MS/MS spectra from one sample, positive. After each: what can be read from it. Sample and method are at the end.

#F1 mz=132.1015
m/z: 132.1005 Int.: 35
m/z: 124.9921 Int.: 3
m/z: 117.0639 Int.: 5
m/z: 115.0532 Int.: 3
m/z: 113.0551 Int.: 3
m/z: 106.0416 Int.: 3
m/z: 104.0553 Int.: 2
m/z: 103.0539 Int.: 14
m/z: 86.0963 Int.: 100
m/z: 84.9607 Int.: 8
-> Tentatively Leucine, CC(C)CC(N)C(=O)O or a related isomer (C6H13NO2, [M+H]+). Likely class: Carboxylic acids and derivatives. Retention time: 55 s.
Peak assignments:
m/z 132.1005 precursor
m/z 86.0963 C5H12N+ loss of CH2O2
Structure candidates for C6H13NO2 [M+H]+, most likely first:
Leucine, CC(C)CC(N)C(=O)O, p=60%
Isoleucine, CCC(C)C(N)C(=O)O, p=5%
not listed, p=35%

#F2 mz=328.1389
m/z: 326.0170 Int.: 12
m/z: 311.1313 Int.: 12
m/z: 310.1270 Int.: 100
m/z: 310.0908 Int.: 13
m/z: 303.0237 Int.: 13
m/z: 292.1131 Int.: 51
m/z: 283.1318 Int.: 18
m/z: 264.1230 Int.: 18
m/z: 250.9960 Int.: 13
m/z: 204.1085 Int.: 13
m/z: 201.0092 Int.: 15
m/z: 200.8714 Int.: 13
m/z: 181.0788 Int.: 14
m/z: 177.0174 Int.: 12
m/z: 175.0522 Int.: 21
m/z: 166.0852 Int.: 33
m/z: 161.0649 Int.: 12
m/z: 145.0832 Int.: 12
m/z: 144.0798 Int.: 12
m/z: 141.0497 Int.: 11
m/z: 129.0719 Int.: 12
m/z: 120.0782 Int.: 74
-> The ion is C15H22NO7+. Retention time: 58 s.

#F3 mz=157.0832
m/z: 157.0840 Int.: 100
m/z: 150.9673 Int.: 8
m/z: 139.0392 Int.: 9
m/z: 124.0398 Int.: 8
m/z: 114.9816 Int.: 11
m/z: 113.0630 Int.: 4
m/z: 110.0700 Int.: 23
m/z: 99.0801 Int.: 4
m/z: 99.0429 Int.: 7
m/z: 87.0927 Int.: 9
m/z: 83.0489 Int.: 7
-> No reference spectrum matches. No confident formula. Fragments with one fitting formula: 83.0489 C5H7O+. Retention time: 63 s.

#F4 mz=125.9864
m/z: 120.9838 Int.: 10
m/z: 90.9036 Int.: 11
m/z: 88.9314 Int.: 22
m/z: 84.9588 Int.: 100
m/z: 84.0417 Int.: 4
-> Likely inorganic or metal-containing ion. Retention time: 77 s.

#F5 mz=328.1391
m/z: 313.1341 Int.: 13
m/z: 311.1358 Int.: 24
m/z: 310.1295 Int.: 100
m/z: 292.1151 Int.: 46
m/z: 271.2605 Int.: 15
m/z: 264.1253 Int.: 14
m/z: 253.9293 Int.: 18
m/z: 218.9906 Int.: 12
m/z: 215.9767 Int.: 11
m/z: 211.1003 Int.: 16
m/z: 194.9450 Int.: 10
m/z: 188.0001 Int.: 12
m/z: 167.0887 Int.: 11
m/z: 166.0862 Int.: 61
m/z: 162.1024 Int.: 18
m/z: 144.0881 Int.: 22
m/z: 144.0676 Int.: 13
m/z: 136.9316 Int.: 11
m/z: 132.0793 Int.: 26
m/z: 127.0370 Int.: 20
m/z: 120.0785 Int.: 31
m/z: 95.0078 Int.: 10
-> The ion is C15H22NO7+. Retention time: 55 s.

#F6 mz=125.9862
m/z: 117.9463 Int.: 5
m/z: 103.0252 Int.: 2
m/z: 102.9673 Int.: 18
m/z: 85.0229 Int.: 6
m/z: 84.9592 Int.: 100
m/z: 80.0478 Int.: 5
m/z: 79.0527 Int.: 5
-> Probably not a sample metabolite as such: calcium adduct ion, CaC3H4NO2+. Retention time: 48 s.

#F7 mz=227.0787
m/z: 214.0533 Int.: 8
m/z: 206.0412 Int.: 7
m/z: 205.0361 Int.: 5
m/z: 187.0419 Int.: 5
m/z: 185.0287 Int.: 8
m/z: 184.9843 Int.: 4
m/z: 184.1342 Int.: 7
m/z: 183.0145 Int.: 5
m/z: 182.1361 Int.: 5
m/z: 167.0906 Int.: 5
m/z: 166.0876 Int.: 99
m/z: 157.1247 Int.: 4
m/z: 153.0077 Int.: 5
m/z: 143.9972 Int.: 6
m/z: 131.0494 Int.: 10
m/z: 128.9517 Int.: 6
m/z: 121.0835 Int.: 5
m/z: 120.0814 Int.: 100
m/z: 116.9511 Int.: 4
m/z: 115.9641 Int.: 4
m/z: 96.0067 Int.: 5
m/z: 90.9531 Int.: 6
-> Ion C11H12N2NaO2+, likely [M+Na]+ of C11H12N2O2; structure open. This ion alone may not settle the call. Retention time: 71 s.
Peak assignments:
m/z 131.0494 C9H7O+ loss of C2H5N2NaO
m/z 120.0814 C8H10N+

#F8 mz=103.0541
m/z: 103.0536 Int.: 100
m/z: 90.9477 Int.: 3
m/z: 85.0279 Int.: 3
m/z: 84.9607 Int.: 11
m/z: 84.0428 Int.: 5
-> Tentative composition C8H7+. Possibly formed in the source. Retention time: 53 s.

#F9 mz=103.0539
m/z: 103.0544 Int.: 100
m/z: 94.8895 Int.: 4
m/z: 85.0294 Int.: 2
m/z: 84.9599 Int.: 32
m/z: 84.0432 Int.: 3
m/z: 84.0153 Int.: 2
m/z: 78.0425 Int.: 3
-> The ion is C8H7+. Possibly formed in the source. Retention time: 51 s.

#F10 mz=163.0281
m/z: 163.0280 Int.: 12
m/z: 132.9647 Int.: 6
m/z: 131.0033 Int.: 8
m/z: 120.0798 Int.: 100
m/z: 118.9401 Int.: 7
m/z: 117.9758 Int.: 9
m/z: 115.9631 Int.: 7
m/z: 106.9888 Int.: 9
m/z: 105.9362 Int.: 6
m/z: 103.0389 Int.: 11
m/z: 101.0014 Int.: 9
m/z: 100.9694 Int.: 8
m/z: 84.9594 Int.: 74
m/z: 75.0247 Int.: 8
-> Likely inorganic or metal-containing ion. This scan alone may not settle the call. Retention time: 58 s.

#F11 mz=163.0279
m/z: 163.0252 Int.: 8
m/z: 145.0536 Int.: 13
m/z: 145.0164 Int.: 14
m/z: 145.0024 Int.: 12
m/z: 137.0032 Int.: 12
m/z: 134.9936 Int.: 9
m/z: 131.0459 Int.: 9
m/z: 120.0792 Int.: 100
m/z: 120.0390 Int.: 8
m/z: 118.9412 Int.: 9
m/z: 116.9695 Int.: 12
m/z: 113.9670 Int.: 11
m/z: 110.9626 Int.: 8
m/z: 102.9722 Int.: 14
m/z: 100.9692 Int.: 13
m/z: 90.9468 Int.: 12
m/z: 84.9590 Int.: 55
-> Likely inorganic or metal-containing ion. This scan alone may not settle the call. Retention time: 62 s.

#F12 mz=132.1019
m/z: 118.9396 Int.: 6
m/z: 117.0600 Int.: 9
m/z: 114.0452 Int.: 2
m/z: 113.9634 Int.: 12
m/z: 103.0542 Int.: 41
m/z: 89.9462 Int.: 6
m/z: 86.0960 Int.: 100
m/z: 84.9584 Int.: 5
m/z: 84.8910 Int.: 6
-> Tentatively Leucine, CC(C)CC(N)C(=O)O or a related isomer (C6H13NO2, [M+H]+). Likely class: Carboxylic acids and derivatives. Retention time: 53 s.
Peak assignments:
m/z 86.0960 C5H12N+ loss of CH2O2
Structure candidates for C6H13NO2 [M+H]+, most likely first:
Leucine, CC(C)CC(N)C(=O)O, p=59%
Isoleucine, CCC(C)C(N)C(=O)O, p=5%
not listed, p=36%

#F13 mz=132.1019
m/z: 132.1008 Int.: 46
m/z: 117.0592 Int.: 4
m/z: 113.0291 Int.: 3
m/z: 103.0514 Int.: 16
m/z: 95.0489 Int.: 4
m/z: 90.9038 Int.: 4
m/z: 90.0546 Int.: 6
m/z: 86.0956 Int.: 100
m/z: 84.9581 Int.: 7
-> Tentatively Leucine, CC(C)CC(N)C(=O)O or a related isomer (C6H13NO2, [M+H]+). Likely class: Carboxylic acids and derivatives. This scan alone may not settle the call. Retention time: 54 s.
Peak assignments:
m/z 132.1008 precursor
m/z 90.0546 C3H8NO2+ loss of C3H6
m/z 86.0956 C5H12N+ loss of CH2O2
Structure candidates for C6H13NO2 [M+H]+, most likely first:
Leucine, CC(C)CC(N)C(=O)O, p=56%
Isoleucine, CCC(C)C(N)C(=O)O, p=5%
not listed, p=39%

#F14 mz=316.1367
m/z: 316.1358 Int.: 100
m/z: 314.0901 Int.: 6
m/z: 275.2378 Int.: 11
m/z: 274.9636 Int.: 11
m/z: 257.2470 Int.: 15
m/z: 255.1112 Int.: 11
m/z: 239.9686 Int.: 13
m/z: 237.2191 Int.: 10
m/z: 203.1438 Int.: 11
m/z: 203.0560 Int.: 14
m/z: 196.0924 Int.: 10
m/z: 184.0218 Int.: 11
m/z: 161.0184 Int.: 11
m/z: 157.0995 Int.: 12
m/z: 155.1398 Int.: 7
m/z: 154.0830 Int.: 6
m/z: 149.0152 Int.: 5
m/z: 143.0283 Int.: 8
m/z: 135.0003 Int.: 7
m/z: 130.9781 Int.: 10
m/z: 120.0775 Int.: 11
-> The ion is C12H23NNaO7+. This ion alone may not settle the call. Retention time: 47 s.

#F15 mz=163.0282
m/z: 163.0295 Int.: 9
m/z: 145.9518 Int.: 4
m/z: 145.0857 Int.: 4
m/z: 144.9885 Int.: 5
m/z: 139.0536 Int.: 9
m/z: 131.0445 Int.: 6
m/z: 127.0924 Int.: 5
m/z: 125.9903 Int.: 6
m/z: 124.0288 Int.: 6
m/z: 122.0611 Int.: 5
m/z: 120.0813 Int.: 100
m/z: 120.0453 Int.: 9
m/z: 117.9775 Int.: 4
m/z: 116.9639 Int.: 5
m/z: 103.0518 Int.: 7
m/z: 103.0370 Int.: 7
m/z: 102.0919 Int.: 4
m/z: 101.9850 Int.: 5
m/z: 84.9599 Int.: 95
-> Likely inorganic or metal-containing ion. This scan alone may not settle the call. Retention time: 59 s.

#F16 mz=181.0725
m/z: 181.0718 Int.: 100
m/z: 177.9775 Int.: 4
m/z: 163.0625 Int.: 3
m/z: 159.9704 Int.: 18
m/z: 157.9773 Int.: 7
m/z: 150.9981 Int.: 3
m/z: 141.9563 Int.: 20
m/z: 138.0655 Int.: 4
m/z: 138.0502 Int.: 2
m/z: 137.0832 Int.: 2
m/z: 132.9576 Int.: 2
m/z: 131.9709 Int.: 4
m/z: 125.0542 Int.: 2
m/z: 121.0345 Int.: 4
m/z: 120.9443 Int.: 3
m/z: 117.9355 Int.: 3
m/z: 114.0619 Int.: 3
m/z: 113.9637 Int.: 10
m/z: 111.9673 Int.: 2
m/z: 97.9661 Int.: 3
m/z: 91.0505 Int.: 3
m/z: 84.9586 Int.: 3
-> Tentative composition C7H9N4O2+. This scan alone may not settle the call. Retention time: 76 s.

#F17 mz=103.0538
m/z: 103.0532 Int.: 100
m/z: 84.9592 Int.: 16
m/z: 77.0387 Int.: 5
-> Tentative composition C8H7+. This scan alone may not settle the call. Retention time: 49 s.

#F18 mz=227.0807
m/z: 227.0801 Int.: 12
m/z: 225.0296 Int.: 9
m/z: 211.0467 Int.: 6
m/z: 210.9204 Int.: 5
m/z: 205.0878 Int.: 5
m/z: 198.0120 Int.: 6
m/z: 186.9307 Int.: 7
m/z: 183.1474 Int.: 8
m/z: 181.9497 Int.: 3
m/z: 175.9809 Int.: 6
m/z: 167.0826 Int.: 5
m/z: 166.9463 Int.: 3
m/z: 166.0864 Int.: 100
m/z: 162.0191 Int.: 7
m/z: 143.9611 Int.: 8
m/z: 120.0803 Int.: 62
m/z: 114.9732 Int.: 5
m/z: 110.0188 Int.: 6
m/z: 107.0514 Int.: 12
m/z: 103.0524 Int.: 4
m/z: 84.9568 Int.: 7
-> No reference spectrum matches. No confident formula. Fragments with one fitting formula: 166.0864 C9H12NO2+. Retention time: 68 s.

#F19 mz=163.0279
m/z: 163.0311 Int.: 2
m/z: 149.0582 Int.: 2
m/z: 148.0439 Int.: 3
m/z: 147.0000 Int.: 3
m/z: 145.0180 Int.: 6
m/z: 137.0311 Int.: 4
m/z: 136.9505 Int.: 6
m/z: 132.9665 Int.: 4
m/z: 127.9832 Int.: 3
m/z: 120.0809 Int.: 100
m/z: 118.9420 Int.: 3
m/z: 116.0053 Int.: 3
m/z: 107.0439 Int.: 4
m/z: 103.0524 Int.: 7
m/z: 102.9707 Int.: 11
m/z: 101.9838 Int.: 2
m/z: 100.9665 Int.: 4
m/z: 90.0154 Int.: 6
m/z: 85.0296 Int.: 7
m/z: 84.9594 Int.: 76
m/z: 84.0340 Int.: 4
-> Likely inorganic or metal-containing ion. This scan alone may not settle the call. Retention time: 61 s.

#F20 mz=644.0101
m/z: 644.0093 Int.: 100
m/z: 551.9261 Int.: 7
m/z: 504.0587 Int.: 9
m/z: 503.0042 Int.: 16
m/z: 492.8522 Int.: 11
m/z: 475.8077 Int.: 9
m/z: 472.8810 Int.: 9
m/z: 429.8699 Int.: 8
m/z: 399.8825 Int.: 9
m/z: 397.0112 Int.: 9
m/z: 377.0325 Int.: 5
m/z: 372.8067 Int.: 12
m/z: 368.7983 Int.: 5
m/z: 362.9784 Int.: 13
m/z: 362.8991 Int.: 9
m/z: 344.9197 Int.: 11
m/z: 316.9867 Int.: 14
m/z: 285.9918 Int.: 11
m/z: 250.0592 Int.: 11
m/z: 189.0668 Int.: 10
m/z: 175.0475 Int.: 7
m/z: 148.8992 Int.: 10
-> Likely inorganic or metal-containing ion. Retention time: 55 s.

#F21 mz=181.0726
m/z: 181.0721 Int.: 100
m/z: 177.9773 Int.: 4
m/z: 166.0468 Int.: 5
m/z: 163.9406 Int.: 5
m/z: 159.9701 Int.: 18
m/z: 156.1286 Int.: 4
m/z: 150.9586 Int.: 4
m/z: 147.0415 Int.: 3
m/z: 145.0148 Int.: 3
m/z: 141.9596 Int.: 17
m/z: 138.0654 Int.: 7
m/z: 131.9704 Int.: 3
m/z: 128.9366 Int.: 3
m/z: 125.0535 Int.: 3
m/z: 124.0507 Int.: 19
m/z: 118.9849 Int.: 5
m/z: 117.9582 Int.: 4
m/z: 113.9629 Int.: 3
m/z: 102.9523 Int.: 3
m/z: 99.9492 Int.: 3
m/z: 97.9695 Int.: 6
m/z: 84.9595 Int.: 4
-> Likely inorganic or metal-containing ion. This scan alone may not settle the call. Retention time: 78 s.

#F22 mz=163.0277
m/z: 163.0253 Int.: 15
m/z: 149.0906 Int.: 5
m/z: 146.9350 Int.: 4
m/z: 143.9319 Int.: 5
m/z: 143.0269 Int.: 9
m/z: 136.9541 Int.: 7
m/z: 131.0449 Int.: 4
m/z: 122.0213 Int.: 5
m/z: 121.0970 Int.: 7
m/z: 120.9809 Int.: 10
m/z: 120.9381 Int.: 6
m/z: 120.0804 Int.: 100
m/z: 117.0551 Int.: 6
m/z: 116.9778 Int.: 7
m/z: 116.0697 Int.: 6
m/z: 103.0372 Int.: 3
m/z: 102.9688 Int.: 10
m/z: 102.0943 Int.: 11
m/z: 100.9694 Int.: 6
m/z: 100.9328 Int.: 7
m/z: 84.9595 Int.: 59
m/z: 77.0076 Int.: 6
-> Likely inorganic or metal-containing ion. This scan alone may not settle the call. Retention time: 56 s.

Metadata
Species: Homo sapiens
MS platform: maXis 4G
Preparation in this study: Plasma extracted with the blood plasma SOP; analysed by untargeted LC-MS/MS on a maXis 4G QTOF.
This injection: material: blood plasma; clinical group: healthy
Data set: Nobel twin study blood plasma
